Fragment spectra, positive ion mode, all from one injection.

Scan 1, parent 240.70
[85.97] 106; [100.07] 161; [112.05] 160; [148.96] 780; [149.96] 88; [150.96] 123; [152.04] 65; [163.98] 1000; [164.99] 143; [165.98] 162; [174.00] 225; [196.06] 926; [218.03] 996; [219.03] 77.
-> Likely inorganic or metal-containing ion. A better scan would help confirm this. (p = 0.78). Observed at 3.8 min.

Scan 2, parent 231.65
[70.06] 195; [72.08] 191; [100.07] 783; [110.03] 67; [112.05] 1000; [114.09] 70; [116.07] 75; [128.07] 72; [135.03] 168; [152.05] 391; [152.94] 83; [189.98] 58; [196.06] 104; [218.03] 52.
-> Likely inorganic or metal-containing ion. A better scan would help confirm this. (p = 0.78). Observed at 3.8 min.

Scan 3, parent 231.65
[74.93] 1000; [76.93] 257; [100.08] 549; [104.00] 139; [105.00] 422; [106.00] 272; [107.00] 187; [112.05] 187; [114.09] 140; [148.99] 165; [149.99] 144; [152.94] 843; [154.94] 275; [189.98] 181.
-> Likely inorganic or metal-containing ion. A better scan would help confirm this. (p = 0.78). Observed at 3.6 min.

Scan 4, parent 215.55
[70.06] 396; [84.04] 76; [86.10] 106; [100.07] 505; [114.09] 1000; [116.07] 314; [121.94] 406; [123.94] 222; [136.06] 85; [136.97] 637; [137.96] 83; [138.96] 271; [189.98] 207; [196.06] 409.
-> Likely inorganic or metal-containing ion. A better scan would help confirm this. (p = 0.78). Observed at 4.0 min.

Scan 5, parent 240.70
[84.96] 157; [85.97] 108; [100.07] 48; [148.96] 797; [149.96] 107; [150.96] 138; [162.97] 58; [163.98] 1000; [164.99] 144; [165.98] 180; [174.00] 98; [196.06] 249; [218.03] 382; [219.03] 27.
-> Likely inorganic or metal-containing ion. A better scan would help confirm this. (p = 0.78). Observed at 3.7 min.

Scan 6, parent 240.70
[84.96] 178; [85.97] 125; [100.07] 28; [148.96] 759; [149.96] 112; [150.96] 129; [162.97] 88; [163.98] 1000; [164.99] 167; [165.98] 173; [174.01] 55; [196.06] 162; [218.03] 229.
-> Likely inorganic or metal-containing ion. (p = 0.80). Observed at 3.6 min.

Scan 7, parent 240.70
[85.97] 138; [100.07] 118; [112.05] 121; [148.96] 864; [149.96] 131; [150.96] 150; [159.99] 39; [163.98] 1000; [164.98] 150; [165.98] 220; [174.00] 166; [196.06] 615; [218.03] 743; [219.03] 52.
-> Likely inorganic or metal-containing ion. A better scan would help confirm this. (p = 0.78). Observed at 3.7 min.

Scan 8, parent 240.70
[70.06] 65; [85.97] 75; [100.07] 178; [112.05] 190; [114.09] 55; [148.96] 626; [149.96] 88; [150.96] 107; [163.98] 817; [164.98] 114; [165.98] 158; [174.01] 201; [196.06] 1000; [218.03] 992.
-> Likely inorganic or metal-containing ion. A better scan would help confirm this. (p = 0.78). Observed at 3.8 min.

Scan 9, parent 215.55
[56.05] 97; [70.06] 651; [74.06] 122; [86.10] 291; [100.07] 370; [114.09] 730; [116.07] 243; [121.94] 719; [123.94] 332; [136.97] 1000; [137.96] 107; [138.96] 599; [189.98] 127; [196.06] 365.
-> Likely inorganic or metal-containing ion. A better scan would help confirm this. (p = 0.78). Observed at 4.1 min.

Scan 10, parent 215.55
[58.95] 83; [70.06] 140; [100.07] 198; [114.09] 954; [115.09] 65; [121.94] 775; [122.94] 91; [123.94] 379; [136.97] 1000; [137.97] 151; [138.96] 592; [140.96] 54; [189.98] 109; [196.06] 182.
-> Likely inorganic or metal-containing ion. (p = 0.80). Observed at 3.7 min.

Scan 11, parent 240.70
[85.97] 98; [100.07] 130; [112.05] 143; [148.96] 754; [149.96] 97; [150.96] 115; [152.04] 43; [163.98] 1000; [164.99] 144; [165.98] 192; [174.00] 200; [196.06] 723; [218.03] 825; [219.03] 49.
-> Likely inorganic or metal-containing ion. A better scan would help confirm this. (p = 0.78). Observed at 3.8 min.

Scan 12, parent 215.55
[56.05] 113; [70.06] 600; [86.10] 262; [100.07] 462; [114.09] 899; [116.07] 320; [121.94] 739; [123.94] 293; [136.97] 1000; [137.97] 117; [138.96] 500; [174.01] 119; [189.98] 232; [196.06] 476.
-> Likely inorganic or metal-containing ion. A better scan would help confirm this. (p = 0.78). Observed at 4.1 min.

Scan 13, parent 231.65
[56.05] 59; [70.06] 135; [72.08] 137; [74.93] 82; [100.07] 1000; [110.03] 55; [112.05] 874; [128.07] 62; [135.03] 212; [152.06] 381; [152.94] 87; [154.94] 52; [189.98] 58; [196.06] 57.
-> Likely inorganic or metal-containing ion. A better scan would help confirm this. (p = 0.78). Observed at 3.8 min.

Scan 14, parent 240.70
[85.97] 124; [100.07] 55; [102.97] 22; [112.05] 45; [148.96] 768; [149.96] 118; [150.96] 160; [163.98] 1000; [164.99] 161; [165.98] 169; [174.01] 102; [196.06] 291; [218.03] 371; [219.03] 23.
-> Likely inorganic or metal-containing ion. A better scan would help confirm this. (p = 0.78). Observed at 3.7 min.

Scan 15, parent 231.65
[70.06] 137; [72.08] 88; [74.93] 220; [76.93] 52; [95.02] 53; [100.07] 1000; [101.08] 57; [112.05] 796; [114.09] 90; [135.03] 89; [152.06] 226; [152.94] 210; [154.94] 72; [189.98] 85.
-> Likely inorganic or metal-containing ion. A better scan would help confirm this. (p = 0.78). Observed at 3.7 min.

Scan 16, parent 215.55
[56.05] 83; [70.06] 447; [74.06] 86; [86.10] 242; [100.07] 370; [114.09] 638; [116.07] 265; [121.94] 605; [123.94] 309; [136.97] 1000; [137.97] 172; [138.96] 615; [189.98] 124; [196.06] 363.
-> Likely inorganic or metal-containing ion. (p = 0.80). Observed at 4.1 min.

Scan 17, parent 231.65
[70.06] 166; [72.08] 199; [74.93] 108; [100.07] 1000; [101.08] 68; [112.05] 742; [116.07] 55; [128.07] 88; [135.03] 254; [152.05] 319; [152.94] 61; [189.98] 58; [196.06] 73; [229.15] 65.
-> Likely inorganic or metal-containing ion. A better scan would help confirm this. (p = 0.78). Observed at 3.8 min.

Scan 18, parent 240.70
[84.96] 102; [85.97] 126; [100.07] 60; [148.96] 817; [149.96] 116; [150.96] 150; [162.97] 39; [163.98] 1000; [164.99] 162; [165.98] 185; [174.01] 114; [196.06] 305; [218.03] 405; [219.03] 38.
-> Likely inorganic or metal-containing ion. A better scan would help confirm this. (p = 0.78). Observed at 3.7 min.

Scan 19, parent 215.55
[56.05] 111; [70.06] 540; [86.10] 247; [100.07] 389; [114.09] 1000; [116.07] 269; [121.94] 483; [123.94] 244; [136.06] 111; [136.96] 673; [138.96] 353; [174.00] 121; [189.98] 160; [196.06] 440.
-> Likely inorganic or metal-containing ion. A better scan would help confirm this. (p = 0.78). Observed at 4.0 min.

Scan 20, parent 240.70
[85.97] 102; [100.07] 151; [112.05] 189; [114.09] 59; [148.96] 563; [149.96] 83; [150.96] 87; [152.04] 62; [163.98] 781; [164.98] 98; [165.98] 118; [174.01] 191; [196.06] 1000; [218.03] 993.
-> Likely inorganic or metal-containing ion. A better scan would help confirm this. (p = 0.78). Observed at 3.8 min.

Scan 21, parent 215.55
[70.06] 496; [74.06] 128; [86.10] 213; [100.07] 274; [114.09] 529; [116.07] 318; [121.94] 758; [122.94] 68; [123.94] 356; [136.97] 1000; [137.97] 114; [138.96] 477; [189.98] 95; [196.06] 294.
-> Likely inorganic or metal-containing ion. A better scan would help confirm this. (p = 0.78). Observed at 4.1 min.

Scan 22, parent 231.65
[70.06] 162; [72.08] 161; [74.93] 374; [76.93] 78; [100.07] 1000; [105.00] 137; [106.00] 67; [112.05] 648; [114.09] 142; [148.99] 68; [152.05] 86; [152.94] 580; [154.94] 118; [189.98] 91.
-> Likely inorganic or metal-containing ion. A better scan would help confirm this. (p = 0.78). Observed at 3.7 min.

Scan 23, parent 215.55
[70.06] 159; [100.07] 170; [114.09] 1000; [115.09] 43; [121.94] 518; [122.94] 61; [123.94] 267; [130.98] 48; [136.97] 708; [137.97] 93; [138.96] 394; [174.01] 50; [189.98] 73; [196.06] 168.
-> Likely inorganic or metal-containing ion. (p = 0.80). Observed at 3.7 min.

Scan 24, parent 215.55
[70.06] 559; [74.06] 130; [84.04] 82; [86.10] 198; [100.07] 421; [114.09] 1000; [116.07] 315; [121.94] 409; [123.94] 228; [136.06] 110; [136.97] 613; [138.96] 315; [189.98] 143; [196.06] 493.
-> Likely inorganic or metal-containing ion. A better scan would help confirm this. (p = 0.78). Observed at 4.0 min.

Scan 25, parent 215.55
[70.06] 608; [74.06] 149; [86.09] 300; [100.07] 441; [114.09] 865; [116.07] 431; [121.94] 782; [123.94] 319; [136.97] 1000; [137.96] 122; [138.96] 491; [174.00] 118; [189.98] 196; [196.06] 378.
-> Likely inorganic or metal-containing ion. A better scan would help confirm this. (p = 0.78). Observed at 4.1 min.

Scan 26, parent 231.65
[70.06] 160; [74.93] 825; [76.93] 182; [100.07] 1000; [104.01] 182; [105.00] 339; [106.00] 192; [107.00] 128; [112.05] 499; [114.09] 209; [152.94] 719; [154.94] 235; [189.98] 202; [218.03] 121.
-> Likely inorganic or metal-containing ion. A better scan would help confirm this. (p = 0.78). Observed at 3.7 min.

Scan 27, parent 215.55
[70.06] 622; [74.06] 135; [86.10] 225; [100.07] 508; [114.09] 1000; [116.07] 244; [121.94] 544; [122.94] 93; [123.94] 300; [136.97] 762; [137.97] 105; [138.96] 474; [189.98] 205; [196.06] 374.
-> Likely inorganic or metal-containing ion. A better scan would help confirm this. (p = 0.78). Observed at 4.0 min.

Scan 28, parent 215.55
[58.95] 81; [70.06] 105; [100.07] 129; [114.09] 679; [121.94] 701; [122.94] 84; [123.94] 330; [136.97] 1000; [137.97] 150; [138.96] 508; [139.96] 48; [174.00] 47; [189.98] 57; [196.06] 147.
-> Likely inorganic or metal-containing ion. (p = 0.80). Observed at 3.6 min.

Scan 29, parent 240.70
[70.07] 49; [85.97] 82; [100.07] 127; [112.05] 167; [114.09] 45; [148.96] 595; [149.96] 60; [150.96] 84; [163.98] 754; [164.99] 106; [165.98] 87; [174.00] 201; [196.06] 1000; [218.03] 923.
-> Likely inorganic or metal-containing ion. A better scan would help confirm this. (p = 0.78). Observed at 3.8 min.

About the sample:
Source: Brachypodium distachyon
Instrument: TripleTOF 6600
Preparation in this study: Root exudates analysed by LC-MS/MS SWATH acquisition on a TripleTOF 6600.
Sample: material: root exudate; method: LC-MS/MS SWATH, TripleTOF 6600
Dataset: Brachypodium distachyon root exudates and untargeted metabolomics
